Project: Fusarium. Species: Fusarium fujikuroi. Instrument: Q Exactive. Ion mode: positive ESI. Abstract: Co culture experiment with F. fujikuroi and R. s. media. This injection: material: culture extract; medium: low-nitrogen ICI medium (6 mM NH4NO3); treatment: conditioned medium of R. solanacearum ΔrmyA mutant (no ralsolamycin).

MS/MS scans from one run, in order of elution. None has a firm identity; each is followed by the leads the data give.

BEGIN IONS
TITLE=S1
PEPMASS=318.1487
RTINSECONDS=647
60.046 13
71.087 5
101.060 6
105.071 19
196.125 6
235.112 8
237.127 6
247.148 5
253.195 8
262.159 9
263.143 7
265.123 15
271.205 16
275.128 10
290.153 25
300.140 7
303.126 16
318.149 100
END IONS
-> Likely formula C21H19NO2 ([M+H]+, ion C21H20NO2+). (p = 0.78).
Peaks:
  60.046 C2H6NO+
  71.087 C5H11+
  101.060 C5H9O2+
  105.071 C8H9+
  196.125 C15H16+•
  235.112 C17H15O+ (C4H5NO lost)
  247.148 C19H19+ (C2HNO2 lost)
  262.159 C19H20N+ (C2O2 lost)
  263.143 C19H19O+ (C2HNO lost)
  265.123 C18H17O2+ (C3H3N lost)
  300.140 C21H18NO+ (H2O lost)
  303.126 C20H17NO2+•
  318.149 precursor

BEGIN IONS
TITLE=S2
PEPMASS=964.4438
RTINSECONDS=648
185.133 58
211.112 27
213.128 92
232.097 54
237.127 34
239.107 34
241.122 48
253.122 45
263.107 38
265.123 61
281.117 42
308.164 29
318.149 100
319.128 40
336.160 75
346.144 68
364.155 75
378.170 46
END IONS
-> Likely formula C25H31NO8 ([2M+NH4]+, ion C50H66N3O16+). Another ion of the same compound would help confirm this. (p = 0.89).
Peaks:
  185.133 C14H17+
  211.112 C15H15O+
  213.128 C15H17O+
  232.097 C13H14NO3+
  239.107 C16H15O2+
  241.122 C16H17O2+
  253.122 C17H17O2+
  263.107 C18H15O2+
  265.123 C18H17O2+
  308.164 C20H22NO2+
  318.149 C21H20NO2+
  319.128 C13H21NO8+•
  336.160 C21H22NO3+
  346.144 C22H20NO3+
  364.155 C22H22NO4+
  378.170 C23H24NO4+

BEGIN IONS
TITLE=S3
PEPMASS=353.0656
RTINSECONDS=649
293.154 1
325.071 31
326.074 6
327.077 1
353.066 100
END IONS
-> Precursor loses CO to 325.071. Formula candidates: C19H13O7+, score 0.57. If right, neutral C19H12O7, [M+H]+. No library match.

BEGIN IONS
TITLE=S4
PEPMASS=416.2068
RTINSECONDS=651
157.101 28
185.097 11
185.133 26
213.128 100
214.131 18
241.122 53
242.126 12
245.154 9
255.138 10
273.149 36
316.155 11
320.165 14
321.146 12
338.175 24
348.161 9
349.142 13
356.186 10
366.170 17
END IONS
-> [M+H]+ of C23H29NO6; a weak lead is CC=C(C=C(C)C=C(C)C=CC=C(C)C(=O)C1C(=O)NC2(O)CCOC12)C(=O)OC or something close to it. Likely class: Prenol lipids. (p = 0.51).
Possible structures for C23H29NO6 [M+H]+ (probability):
  CC=C(C=C(C)C=C(C)C=CC=C(C)C(=O)C1C(=O)NC2(O)CCOC12)C(=O)OC, p=0.26
  none of these, p=0.74
Peaks:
  157.101 C12H13+
  185.097 C13H13O+
  185.133 C14H17+
  213.128 C15H17O+
  241.122 C16H17O2+
  245.154 C16H21O2+
  255.138 C17H19O2+
  273.149 C17H21O3+
  316.155 C18H22NO4+
  320.165 C21H22NO2+ (C2H8O4 lost)
  338.175 C21H24NO3+ (C2H6O3 lost)
  348.161 C22H22NO3+ (CH8O3 lost)
  356.186 C21H26NO4+ (C2H4O2 lost)
  366.170 C22H24NO4+ (CH6O2 lost)

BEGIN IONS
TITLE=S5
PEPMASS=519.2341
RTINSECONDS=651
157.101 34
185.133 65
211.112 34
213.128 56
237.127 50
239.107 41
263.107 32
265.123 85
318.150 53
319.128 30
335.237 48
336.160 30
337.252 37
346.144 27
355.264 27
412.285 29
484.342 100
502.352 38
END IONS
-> Ion formula probably C26H35N2O9+. Another ion of the same compound would help confirm this. (p = 0.88).
Peaks:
  157.101 C12H13+
  185.133 C14H17+
  211.112 C15H15O+
  213.128 C15H17O+
  237.127 C17H17O+
  239.107 C16H15O2+
  263.107 C18H15O2+
  265.123 C18H17O2+
  319.128 C13H21NO8+•
  335.237 C24H31O+
  336.160 C21H22NO3+
  337.252 C24H33O+
  355.264 C24H35O2+

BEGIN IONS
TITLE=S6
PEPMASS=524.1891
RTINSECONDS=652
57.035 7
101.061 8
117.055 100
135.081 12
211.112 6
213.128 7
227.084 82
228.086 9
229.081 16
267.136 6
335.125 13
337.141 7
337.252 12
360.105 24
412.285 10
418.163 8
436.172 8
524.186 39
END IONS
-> Likely formula C26H31NO9 ([M+Na]+, ion C26H31NNaO9+). Another ion of the same compound would help confirm this. (p = 0.87).
Peaks:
  57.035 C3H5O+
  101.061 C5H9O2+
  117.055 C5H9O3+
  135.081 C9H11O+
  211.112 C15H15O+
  213.128 C15H17O+
  267.136 C16H20NaO2+
  335.125 C19H20NaO4+
  360.105 C16H19NNaO7+
  418.163 C23H25NNaO5+
  524.186 precursor

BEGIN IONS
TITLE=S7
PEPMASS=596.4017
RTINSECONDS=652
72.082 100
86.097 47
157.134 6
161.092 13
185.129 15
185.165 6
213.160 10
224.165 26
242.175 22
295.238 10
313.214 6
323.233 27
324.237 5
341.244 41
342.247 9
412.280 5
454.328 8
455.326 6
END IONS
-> Likely formula C30H53N5O7 ([M+H]+, ion C30H54N5O7+). A better scan would help confirm this. (p = 0.78).
Possible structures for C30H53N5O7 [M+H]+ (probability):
  CCCCCCCCC1CC(=O)NCC(=O)NC(C(C)C)C(=O)NC(CC(C)C)C(=O)NC(C)C(=O)NC(C)C(=O)O1 (in silico), p=0.05
  emericellamide D, CCCCCCC(C)C1CC(=O)NCC(=O)NC(C(C)C)C(=O)NC(CC(C)C)C(=O)NC(C)C(=O)NC(C)C(=O)O1, p=0.03
  emericellamide C, CCCCCCCC1OC(=O)C(C)NC(=O)C(C)NC(=O)C(CC(C)C)NC(=O)C(C(C)C)NC(=O)CNC(=O)C1C, p=0.03
  none of these, p=0.89
Peaks:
  72.082 C4H10N+
  86.097 C5H12N+
  157.134 C8H17N2O+
  161.092 C6H13N2O3+
  185.129 C9H17N2O2+
  185.165 C10H21N2O+
  213.160 C11H21N2O2+
  224.165 C13H22NO2+
  313.214 C16H29N2O4+
  323.233 C18H31N2O3+
  341.244 C18H33N2O4+
  454.328 C24H44N3O5+
  455.326 C23H43N4O5+

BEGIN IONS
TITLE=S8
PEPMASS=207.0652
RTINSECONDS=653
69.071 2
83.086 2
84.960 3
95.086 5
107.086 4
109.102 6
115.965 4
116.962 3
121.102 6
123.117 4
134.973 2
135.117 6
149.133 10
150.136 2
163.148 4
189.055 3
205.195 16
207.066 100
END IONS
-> Ion formula probably C11H11O4+. This spectrum alone may not be enough to confirm it.

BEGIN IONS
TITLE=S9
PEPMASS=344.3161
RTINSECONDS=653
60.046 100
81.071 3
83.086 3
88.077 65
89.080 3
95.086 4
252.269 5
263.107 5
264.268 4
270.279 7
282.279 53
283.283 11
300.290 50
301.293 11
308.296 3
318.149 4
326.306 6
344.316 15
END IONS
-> Likely formula C20H41NO3 ([M+H]+, ion C20H42NO3+). (p = 0.70).
Possible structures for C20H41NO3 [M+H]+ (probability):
  4-(hydroxymethyl)-2-methyl-6-tetradecyl-1,3-oxazinan-5-ol, CCCCCCCCCCCCCCC1OC(C)NC(CO)C1O, p=0.39
  none of these, p=0.61
Peaks:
  60.046 C2H6NO+
  88.077 C4H10NO+
  252.269 C17H34N+ (C3H8O3 lost)
  264.268 C18H34N+ (C2H8O3 lost)
  270.279 C17H36NO+ (C3H6O2 lost)
  282.279 C18H36NO+ (C2H6O2 lost)
  300.290 C18H38NO2+ (C2H4O lost)
  326.306 C20H40NO2+ (H2O lost)
  344.316 precursor

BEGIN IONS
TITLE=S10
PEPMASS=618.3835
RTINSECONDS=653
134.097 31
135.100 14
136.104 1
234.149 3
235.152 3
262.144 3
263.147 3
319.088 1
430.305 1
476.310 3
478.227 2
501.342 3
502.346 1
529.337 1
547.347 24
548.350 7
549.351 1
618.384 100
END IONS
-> Ion formula probably C30H53N5NaO7+. Another ion of the same compound would help confirm this. (p = 0.79).
Peaks:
  134.097 C9H12N+
  262.144 C15H20NO3+
  501.342 C26H46N4NaO4+
  547.347 C27H48N4NaO6+ (C3H5NO lost)
  618.384 precursor

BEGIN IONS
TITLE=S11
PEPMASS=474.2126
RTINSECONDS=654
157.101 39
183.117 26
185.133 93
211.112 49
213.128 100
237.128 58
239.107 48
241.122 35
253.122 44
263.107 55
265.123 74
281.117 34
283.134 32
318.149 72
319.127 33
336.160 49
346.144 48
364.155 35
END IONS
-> Likely calcium adduct ion: CaC16H39N4O7Cl+. (p = 0.51)

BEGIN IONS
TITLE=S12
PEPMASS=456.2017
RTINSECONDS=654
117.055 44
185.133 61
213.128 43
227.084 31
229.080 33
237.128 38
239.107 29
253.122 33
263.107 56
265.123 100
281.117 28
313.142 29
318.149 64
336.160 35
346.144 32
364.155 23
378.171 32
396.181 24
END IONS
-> Likely formula C25H29NO7 ([M+H]+, ion C25H30NO7+). (p = 0.81).
Peaks:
  117.055 C5H9O3+
  185.133 C14H17+
  213.128 C15H17O+
  237.128 C17H17O+
  239.107 C16H15O2+
  253.122 C17H17O2+
  263.107 C18H15O2+
  265.123 C18H17O2+
  281.117 C18H17O3+
  318.149 C21H20NO2+
  336.160 C21H22NO3+
  346.144 C22H20NO3+
  364.155 C22H22NO4+ (C3H8O3 lost)
  378.171 C23H24NO4+ (C2H6O3 lost)
  396.181 C23H26NO5+ (C2H4O2 lost)

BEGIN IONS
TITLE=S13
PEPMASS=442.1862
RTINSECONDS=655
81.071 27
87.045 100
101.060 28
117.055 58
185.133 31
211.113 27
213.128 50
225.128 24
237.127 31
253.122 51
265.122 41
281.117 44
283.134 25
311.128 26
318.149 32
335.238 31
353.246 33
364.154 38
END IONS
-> Ion formula probably C24H28NO7+. (p = 0.85).
Peaks:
  81.071 C6H9+
  87.045 C4H7O2+
  101.060 C5H9O2+
  117.055 C5H9O3+
  185.133 C14H17+
  211.113 C15H15O+
  213.128 C15H17O+
  225.128 C16H17O+
  237.127 C17H17O+
  253.122 C17H17O2+
  281.117 C18H17O3+
  283.134 C18H19O3+
  311.128 C19H19O4+
  318.149 C21H20NO2+
  364.154 C19H24O7+•

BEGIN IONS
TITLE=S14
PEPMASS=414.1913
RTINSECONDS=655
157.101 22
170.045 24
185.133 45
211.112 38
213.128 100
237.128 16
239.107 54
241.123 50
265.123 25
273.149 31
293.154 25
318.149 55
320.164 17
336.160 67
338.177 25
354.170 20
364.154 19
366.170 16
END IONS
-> Likely formula C23H27NO6 ([M+H]+, ion C23H28NO6+). (p = 0.87).
Peaks:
  157.101 C12H13+
  170.045 C7H8NO4+
  185.133 C14H17+
  211.112 C15H15O+
  213.128 C15H17O+
  237.128 C17H17O+
  239.107 C16H15O2+
  241.123 C16H17O2+
  265.123 C18H17O2+
  273.149 C17H21O3+
  293.154 C20H21O2+
  318.149 C21H20NO2+ (C2H8O4 lost)
  320.164 C21H22NO2+ (C2H6O4 lost)
  336.160 C21H22NO3+ (C2H6O3 lost)
  338.177 C21H24NO3+ (C2H4O3 lost)
  354.170 C21H24NO4+ (C2H4O2 lost)
  364.154 C22H22NO4+ (CH6O2 lost)
  366.170 C22H24NO4+ (CH4O2 lost)

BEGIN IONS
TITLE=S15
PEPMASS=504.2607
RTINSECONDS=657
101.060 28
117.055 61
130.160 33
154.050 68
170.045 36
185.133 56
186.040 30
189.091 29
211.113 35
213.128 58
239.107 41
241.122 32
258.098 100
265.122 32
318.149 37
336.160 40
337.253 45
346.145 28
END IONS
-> Likely formula C27H37NO8 ([M+H]+, ion C27H38NO8+). A better scan would help confirm this. (p = 0.74).
Peaks:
  101.060 C5H9O2+
  117.055 C5H9O3+
  130.160 C8H20N+
  154.050 C7H8NO3+
  170.045 C7H8NO4+
  185.133 C14H17+
  186.040 C7H8NO5+
  189.091 C12H13O2+
  211.113 C15H15O+
  213.128 C15H17O+
  239.107 C16H15O2+
  241.122 C16H17O2+
  258.098 C11H16NO6+
  265.122 C18H17O2+
  337.253 C24H33O+
